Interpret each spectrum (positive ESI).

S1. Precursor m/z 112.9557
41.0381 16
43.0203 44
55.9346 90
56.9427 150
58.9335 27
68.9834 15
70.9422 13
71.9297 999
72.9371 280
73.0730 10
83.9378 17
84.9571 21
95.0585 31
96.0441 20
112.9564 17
Likely inorganic or metal-containing ion. Confidence 0.80.

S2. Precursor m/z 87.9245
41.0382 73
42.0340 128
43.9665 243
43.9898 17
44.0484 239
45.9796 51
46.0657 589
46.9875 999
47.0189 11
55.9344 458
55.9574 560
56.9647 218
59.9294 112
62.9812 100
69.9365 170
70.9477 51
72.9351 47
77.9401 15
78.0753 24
Precursor loses CO to 59.9294.

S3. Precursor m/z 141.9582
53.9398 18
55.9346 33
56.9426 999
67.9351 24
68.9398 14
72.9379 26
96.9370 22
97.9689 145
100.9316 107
Likely inorganic or metal-containing ion. Confidence 0.80.

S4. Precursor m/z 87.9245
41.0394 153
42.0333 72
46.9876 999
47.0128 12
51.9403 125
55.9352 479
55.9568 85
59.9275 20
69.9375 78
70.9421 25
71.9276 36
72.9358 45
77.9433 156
Likely inorganic or metal-containing ion. Confidence 0.80.

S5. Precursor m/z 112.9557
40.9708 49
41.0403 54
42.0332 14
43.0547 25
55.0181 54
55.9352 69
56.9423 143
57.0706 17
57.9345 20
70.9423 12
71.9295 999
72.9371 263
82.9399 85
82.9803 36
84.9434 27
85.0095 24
Likely inorganic or metal-containing ion. Confidence 0.80.

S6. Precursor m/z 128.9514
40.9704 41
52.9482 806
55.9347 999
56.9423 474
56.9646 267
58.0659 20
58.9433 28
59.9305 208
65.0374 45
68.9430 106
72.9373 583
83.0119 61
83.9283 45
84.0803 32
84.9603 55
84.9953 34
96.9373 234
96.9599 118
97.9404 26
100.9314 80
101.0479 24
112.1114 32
Likely inorganic or metal-containing ion. Confidence 0.80.

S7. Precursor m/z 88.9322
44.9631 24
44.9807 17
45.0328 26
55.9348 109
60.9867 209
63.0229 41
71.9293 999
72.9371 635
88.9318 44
Likely inorganic or metal-containing ion. Confidence 0.80.

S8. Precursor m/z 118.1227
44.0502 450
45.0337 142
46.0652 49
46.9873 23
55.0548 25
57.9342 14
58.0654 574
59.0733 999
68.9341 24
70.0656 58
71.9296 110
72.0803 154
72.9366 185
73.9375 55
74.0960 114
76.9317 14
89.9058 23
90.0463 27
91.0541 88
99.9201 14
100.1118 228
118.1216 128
Likely N,N-Diethylethanolamine, CCN(CC)CCO (C6H15NO, [M+H]+). Confidence 0.78.
Annotated peaks: 118.1216 = precursor; 100.1118 = C6H14N+ loss of H2O; 74.0960 = C4H12N+ loss of C2H4O; 72.0803 = C4H10N+ loss of C2H6O; 70.0656 = C4H8N+ loss of C2H8O; 58.0654 = C3H8N+ loss of C3H8O; 46.0652 = C2H8N+ loss of C4H8O; 45.0337 = C2H5O+ loss of C4H11N; 44.0502 = C2H6N+ loss of C4H10O
Chance of each structure for C6H15NO [M+H]+: N,N-Diethylethanolamine, CCN(CC)CCO, p=78%; not listed, p=22%

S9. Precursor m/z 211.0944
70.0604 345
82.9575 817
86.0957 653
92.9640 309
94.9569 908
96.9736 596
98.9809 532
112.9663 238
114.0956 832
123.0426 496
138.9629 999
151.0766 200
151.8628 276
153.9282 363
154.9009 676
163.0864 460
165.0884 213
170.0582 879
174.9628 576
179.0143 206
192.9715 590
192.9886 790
Precursor loses CH2O2 to 165.0884.

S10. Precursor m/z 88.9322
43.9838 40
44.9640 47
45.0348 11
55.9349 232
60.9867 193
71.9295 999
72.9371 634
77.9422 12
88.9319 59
Likely inorganic or metal-containing ion. Confidence 0.80.

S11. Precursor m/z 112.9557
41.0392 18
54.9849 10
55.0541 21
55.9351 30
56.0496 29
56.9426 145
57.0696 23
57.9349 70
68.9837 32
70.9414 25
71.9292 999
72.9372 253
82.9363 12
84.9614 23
Likely inorganic or metal-containing ion. Confidence 0.80.

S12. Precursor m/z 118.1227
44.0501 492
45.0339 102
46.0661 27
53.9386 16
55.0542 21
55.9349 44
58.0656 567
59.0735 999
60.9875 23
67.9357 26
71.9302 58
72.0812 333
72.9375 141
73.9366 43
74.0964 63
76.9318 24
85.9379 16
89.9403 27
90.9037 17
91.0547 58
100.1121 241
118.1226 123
Likely N,N-Diethylethanolamine, CCN(CC)CCO (C6H15NO, [M+H]+). Confidence 0.79.
Annotated peaks: 118.1226 = precursor; 100.1121 = C6H14N+ loss of H2O; 74.0964 = C4H12N+ loss of C2H4O; 72.0812 = C4H10N+ loss of C2H6O; 58.0656 = C3H8N+ loss of C3H8O; 45.0339 = C2H5O+ loss of C4H11N; 44.0501 = C2H6N+ loss of C4H10O
Chance of each structure for C6H15NO [M+H]+: N,N-Diethylethanolamine, CCN(CC)CCO, p=79%; not listed, p=21%

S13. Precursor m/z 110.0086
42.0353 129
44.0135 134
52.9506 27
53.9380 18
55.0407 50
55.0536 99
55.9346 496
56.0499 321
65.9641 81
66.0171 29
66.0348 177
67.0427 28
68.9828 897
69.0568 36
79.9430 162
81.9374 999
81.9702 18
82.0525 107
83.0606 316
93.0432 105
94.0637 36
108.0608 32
Likely inorganic or metal-containing ion. Confidence 0.80.

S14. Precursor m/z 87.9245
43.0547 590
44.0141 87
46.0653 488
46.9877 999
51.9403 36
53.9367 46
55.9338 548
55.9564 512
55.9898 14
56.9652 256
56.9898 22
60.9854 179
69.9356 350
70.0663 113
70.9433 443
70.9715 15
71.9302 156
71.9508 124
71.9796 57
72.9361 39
Likely inorganic or metal-containing ion. Confidence 0.80.

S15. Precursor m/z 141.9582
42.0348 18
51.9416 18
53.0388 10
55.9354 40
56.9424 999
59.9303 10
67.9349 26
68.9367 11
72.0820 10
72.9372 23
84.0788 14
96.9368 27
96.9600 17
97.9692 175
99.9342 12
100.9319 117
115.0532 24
Likely inorganic or metal-containing ion. Confidence 0.80.

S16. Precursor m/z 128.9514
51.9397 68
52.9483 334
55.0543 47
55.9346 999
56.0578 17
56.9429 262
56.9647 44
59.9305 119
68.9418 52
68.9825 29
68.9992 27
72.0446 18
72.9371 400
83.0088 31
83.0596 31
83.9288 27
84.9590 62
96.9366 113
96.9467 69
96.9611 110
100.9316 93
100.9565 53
Likely inorganic or metal-containing ion. Confidence 0.80.

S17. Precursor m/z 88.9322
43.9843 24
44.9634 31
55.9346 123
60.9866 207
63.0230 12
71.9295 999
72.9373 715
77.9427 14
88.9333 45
Likely inorganic or metal-containing ion. Confidence 0.80.

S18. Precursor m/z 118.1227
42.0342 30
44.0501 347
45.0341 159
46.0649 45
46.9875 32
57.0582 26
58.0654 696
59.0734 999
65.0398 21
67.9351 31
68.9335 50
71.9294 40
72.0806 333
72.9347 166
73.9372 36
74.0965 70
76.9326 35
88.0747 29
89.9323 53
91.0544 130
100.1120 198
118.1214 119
Likely N,N-Diethylethanolamine, CCN(CC)CCO (C6H15NO, [M+H]+). Likely class: Organonitrogen compounds. Confidence 0.79.
Annotated peaks: 118.1214 = precursor; 100.1120 = C6H14N+ loss of H2O; 74.0965 = C4H12N+ loss of C2H4O; 72.0806 = C4H10N+ loss of C2H6O; 58.0654 = C3H8N+ loss of C3H8O; 46.0649 = C2H8N+ loss of C4H8O; 45.0341 = C2H5O+ loss of C4H11N; 44.0501 = C2H6N+ loss of C4H10O
Chance of each structure for C6H15NO [M+H]+: N,N-Diethylethanolamine, CCN(CC)CCO, p=79%; not listed, p=21%

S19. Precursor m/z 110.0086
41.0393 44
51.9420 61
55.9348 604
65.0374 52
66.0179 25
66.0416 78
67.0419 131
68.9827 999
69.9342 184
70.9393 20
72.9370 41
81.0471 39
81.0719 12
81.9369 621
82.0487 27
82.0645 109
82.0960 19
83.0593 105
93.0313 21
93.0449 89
Likely inorganic or metal-containing ion. Confidence 0.80.

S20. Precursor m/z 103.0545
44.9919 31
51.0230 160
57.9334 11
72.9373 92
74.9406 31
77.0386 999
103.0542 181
Best ion formula, uncertain: C8H7+. Confidence 0.81.
Annotated peaks: 103.0542 = precursor; 77.0386 = C6H5+ loss of C2H2; 51.0230 = C4H3+ loss of C4H4

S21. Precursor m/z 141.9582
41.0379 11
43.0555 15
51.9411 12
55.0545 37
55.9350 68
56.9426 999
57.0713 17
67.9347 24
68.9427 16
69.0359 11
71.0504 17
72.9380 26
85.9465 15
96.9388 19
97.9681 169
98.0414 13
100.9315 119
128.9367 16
Likely inorganic or metal-containing ion. Confidence 0.80.

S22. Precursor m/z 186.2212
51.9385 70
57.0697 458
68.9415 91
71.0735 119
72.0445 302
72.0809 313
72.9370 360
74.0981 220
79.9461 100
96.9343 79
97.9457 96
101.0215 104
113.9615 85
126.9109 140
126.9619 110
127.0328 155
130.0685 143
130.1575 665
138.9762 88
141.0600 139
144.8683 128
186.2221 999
Composition C12H28N+; not identified further.

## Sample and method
Species: Homo sapiens
MS platform: 6545 Q-TOF LC/MS
Study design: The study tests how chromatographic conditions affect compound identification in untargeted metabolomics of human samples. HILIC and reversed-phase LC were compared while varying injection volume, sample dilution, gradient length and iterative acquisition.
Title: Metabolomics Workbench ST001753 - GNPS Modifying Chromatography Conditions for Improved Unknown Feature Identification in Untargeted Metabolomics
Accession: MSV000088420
